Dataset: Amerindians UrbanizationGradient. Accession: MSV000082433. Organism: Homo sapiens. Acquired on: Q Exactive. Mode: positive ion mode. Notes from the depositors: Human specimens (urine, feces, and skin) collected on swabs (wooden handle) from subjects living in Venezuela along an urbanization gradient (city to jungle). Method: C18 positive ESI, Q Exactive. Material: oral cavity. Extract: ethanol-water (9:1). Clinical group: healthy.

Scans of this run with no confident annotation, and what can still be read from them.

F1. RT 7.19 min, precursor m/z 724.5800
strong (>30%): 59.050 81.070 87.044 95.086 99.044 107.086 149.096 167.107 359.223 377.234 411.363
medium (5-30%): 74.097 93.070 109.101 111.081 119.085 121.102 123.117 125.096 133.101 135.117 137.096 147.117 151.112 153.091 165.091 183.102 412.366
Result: Low-mass fragments fit 151.112 C10H15O+, 147.117 C11H15+, 135.117 C10H15+, 123.117 C9H15+, 119.085 C9H11+, 109.101 C8H13+, 107.086 C8H11+, 95.086 C7H11+, 93.070 C7H9+, 87.044 C4H7O2+, 81.070 C6H9+, 74.097 C4H12N+, 59.050 C3H7O+. No confident formula. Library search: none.

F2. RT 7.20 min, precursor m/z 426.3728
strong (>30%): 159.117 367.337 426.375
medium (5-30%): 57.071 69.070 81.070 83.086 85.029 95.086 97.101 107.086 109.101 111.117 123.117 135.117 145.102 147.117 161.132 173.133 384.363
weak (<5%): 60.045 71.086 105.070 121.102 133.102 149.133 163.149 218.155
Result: Tentative composition C29H48NO+. Class: Steroids and steroid derivatives. Estimated probability 0.76.
Ranked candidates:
  CC(=O)NC1CCC2(C)C(=CC=C3C2CCC2(C)C3CCC2C(C)CCCC(C)C)C1 as [M+H]+ (0.07)
  CC(=O)NC1CC2C3CCC(C(C)CCCC(C)C)C3(C)CCC2C2(C)CCC(O)CC12O as [M+H-2H2O]+ (0.04)
  other (0.89)
Assigned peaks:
  426.375: C29H48NO+ (precursor)
  384.363: C27H46N+ loss of C2H2O
  367.337: C27H43+ loss of C2H5NO
  218.155: C14H20NO+
  173.133: C13H17+
  163.149: C12H19+
  161.132: C12H17+
  159.117: C12H15+
  149.133: C11H17+
  147.117: C11H15+
  145.102: C11H13+
  135.117: C10H15+
  123.117: C9H15+
  111.117: C8H15+
  109.101: C8H13+
  107.086: C8H11+
  105.070: C8H9+
  97.101: C7H13+
  95.086: C7H11+
  83.086: C6H11+
  81.070: C6H9+
  71.086: C5H11+
  69.070: C5H9+
  60.045: C2H6NO+
  57.071: C4H9+

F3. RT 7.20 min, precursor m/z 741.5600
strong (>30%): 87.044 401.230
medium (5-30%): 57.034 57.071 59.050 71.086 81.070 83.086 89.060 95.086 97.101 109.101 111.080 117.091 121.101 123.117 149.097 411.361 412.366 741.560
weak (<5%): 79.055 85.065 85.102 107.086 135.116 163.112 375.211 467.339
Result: Low-mass fragments fit 149.097 C10H13O+, 123.117 C9H15+, 109.101 C8H13+, 97.101 C7H13+, 95.086 C7H11+, 89.060 C4H9O2+, 87.044 C4H7O2+, 83.086 C6H11+, 81.070 C6H9+, 71.086 C5H11+, 59.050 C3H7O+, 57.071 C4H9+, 57.034 C3H5O+. Tentative formulas, best first: C41H77N2O9+, score 0.09. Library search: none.

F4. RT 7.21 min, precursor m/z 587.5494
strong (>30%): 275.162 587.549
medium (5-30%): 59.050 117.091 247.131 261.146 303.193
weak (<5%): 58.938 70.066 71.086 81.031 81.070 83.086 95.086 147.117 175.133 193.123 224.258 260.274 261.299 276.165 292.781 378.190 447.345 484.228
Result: Ion formula C36H72N2NaO2+; adduct and structure open. Another ion of the same compound would help confirm this.

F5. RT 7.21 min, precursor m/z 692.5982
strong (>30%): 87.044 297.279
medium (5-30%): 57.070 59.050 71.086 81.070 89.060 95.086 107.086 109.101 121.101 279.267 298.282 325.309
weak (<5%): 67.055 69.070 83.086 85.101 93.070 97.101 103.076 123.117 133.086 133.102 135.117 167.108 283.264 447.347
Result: Tentative formulas, best first: C46H78NO3+, score 0.69. If right, neutral C46H74O3, [M+NH4]+. If C46H78NO3+: assigned ions: 325.309 C21H41O2+, 297.279 C19H37O2+, 279.267 C19H35O+, 135.117 C10H15+, 123.117 C9H15+, 109.101 C8H13+, 107.086 C8H11+, 95.086 C7H11+, 87.044 C4H7O2+, 81.070 C6H9+, 71.086 C5H11+, 59.050 C3H7O+, 57.070 C4H9+. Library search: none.

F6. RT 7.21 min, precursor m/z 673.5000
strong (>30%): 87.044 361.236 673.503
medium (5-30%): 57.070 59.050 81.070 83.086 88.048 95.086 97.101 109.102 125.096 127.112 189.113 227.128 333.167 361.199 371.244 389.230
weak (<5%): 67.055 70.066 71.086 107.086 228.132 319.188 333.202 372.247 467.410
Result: Low-mass fragments fit 109.102 C8H13+, 97.101 C7H13+, 95.086 C7H11+, 87.044 C4H7O2+, 83.086 C6H11+, 81.070 C6H9+, 59.050 C3H7O+, 57.070 C4H9+. Tentative formulas, best first: C36H69N2O9+, score 0.09. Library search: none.

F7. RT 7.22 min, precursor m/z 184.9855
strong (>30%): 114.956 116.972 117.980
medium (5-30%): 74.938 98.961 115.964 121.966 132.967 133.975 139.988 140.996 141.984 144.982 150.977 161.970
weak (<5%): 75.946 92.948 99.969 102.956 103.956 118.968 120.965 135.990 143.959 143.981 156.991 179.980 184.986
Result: Likely inorganic or metal-containing ion. Estimated probability 0.80.

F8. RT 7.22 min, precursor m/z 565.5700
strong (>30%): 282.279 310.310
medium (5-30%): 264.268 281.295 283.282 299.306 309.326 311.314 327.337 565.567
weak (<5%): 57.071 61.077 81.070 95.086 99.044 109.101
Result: Likely N-[2-(hexadecanoylamino)ethyl]octadecanamide, CCCCCCCCCCCCCCCCCC(=O)NCCNC(=O)CCCCCCCCCCCCCCC or a close isomer (C36H72N2O2, [M+H]+). Class: Fatty Acyls. Estimated probability 0.73.
Ranked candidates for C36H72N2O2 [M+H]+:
  N-[2-(hexadecanoylamino)ethyl]octadecanamide, CCCCCCCCCCCCCCCCCC(=O)NCCNC(=O)CCCCCCCCCCCCCCC (0.73)
  other (0.27)
Assigned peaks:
  565.567: C36H73N2O2+ (precursor)
  327.337: C20H43N2O+
  310.310: C20H40NO+
  309.326: C20H41N2+
  299.306: C18H39N2O+
  282.279: C18H36NO+
  281.295: C18H37N2+
  264.268: C18H34N+

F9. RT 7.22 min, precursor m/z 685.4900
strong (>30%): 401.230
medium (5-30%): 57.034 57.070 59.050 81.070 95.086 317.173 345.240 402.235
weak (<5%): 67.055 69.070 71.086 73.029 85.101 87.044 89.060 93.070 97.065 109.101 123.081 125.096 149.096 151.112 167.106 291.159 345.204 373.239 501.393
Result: Low-mass fragments fit 95.086 C7H11+, 81.070 C6H9+, 59.050 C3H7O+, 57.070 C4H9+, 57.034 C3H5O+. No confident formula. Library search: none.

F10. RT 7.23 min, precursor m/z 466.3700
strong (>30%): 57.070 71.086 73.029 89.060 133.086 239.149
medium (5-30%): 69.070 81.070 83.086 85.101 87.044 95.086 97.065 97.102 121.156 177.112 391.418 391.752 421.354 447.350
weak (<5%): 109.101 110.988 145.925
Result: Low-mass fragments fit 97.102 C7H13+, 95.086 C7H11+, 89.060 C4H9O2+, 87.044 C4H7O2+, 85.101 C6H13+, 83.086 C6H11+, 81.070 C6H9+, 73.029 C3H5O2+, 71.086 C5H11+, 69.070 C5H9+, 57.070 C4H9+. No confident formula. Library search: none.

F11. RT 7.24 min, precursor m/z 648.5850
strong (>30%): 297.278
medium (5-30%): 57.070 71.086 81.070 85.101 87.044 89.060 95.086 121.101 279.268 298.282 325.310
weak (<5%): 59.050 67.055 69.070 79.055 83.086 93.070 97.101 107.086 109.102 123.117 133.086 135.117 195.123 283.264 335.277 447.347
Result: Low-mass fragments fit 95.086 C7H11+, 89.060 C4H9O2+, 87.044 C4H7O2+, 85.101 C6H13+, 81.070 C6H9+, 71.086 C5H11+, 57.070 C4H9+. No confident formula. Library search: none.

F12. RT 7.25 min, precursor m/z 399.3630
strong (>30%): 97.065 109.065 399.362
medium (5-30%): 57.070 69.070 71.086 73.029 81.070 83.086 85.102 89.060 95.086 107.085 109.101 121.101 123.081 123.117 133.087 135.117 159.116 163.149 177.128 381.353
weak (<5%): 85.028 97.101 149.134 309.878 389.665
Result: Tentatively campest-4-en-3-one, CC(C)C(C)CCC(C)C1CCC2C3CCC4=CC(=O)CCC4(C)C3CCC12C (C28H46O, [M+H]+). Class: Steroids and steroid derivatives. Estimated probability 0.65.
Ranked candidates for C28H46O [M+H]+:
  campest-4-en-3-one, CC(C)C(C)CCC(C)C1CCC2C3CCC4=CC(=O)CCC4(C)C3CCC12C (0.65)
  CCC(C)CCCC(C)C1CCC2C3CCC4=CC(=O)CCC4(C)C3CCC12C (0.03)
  other (0.32)
Assigned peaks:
  399.362: C28H47O+ (precursor)
  381.353: C28H45+ loss of H2O
  177.128: C12H17O+
  163.149: C12H19+
  159.116: C12H15+
  135.117: C10H15+
  123.117: C9H15+
  109.101: C8H13+
  109.065: C7H9O+
  107.085: C8H11+
  97.101: C7H13+
  97.065: C6H9O+
  95.086: C7H11+
  85.102: C6H13+
  83.086: C6H11+
  81.070: C6H9+
  71.086: C5H11+
  69.070: C5H9+
  57.070: C4H9+

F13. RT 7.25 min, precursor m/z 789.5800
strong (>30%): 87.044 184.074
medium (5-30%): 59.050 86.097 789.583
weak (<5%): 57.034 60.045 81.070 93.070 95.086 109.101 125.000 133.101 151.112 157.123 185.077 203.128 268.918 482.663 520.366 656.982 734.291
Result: Low-mass fragments fit 87.044 C4H7O2+, 86.097 C5H12N+, 59.050 C3H7O+. No confident formula. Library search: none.

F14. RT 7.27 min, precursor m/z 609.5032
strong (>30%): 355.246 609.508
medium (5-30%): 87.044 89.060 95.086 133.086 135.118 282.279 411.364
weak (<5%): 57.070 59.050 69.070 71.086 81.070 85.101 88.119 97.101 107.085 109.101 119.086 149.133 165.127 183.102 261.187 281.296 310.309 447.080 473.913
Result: Low-mass fragments fit 135.118 C10H15+, 95.086 C7H11+, 89.060 C4H9O2+, 87.044 C4H7O2+, 81.070 C6H9+. No confident formula. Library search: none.

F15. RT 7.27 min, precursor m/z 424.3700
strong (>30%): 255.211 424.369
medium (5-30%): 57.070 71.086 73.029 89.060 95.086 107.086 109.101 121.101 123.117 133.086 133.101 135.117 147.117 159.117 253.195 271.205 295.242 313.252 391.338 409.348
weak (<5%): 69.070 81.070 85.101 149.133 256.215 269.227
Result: Low-mass fragments fit 159.117 C12H15+, 149.133 C11H17+, 147.117 C11H15+, 135.117 C10H15+, 123.117 C9H15+, 109.101 C8H13+, 107.086 C8H11+, 95.086 C7H11+, 89.060 C4H9O2+, 85.101 C6H13+, 81.070 C6H9+, 73.029 C3H5O2+, 71.086 C5H11+, 69.070 C5H9+, 57.070 C4H9+. No confident formula. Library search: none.

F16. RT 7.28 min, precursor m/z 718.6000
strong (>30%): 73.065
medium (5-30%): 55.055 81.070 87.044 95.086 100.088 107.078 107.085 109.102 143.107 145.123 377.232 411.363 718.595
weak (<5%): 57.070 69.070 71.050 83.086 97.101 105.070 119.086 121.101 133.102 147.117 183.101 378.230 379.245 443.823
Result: Tentative composition C42H81NNaO6+. Another ion of the same compound would help confirm this. Estimated probability 0.60.
Assigned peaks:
  718.595: C42H81NNaO6+ (precursor)
  411.363: C27H48NaO+
  147.117: C11H15+
  145.123: C8H17O2+
  143.107: C8H15O2+
  119.086: C9H11+
  109.102: C8H13+
  107.085: C8H11+
  95.086: C7H11+
  87.044: C4H7O2+
  83.086: C6H11+
  81.070: C6H9+
  73.065: C4H9O+
  57.070: C4H9+
  55.055: C4H7+

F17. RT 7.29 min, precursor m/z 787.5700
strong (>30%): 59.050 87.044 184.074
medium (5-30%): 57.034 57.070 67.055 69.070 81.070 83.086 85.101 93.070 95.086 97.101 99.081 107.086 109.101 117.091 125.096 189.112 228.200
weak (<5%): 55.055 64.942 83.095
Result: Low-mass fragments fit 109.101 C8H13+, 107.086 C8H11+, 99.081 C6H11O+, 97.101 C7H13+, 95.086 C7H11+, 93.070 C7H9+, 87.044 C4H7O2+, 85.101 C6H13+, 83.086 C6H11+, 81.070 C6H9+, 69.070 C5H9+, 67.055 C5H7+, 59.050 C3H7O+, 57.070 C4H9+, 57.034 C3H5O+. No confident formula. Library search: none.

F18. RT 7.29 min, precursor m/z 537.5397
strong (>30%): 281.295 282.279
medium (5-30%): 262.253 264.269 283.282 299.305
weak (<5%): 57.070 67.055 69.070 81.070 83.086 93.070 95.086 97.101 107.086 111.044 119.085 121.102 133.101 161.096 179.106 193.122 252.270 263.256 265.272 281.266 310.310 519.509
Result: Tentative composition C34H69N2O2+. Estimated probability 0.63.
Ranked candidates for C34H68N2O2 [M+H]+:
  N-[2-(hexadecanoylamino)ethyl]hexadecanamide, CCCCCCCCCCCCCCCC(=O)NCCNC(=O)CCCCCCCCCCCCCCC (0.26)
  N-(2-aminoethyl)-N-hexadecanoylhexadecanamide, CCCCCCCCCCCCCCCC(=O)N(CCN)C(=O)CCCCCCCCCCCCCCC (0.04)
  other (0.70)
Assigned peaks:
  299.305: C18H39N2O+
  282.279: C18H36NO+
  281.295: C18H37N2+
  264.269: C18H34N+
  262.253: C18H32N+
  252.270: C17H34N+
  95.086: C7H11+

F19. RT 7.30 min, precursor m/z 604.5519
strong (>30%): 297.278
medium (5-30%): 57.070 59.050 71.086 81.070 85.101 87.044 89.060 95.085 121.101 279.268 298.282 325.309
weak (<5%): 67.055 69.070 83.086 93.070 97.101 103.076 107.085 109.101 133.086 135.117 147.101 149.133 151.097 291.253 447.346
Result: Tentative formulas, best first: C35H74NO6+, score 0.53. If right, neutral C35H70O6, [M+NH4]+. If C35H74NO6+: peaks explained: 325.309 C21H41O2+, 297.278 C19H37O2+, 279.268 C19H35O+, 135.117 C10H15+, 109.101 C8H13+, 95.085 C7H11+, 87.044 C4H7O2+, 85.101 C6H13+, 83.086 C6H11+, 81.070 C6H9+, 71.086 C5H11+, 67.055 C5H7+, 59.050 C3H7O+, 57.070 C4H9+. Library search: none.
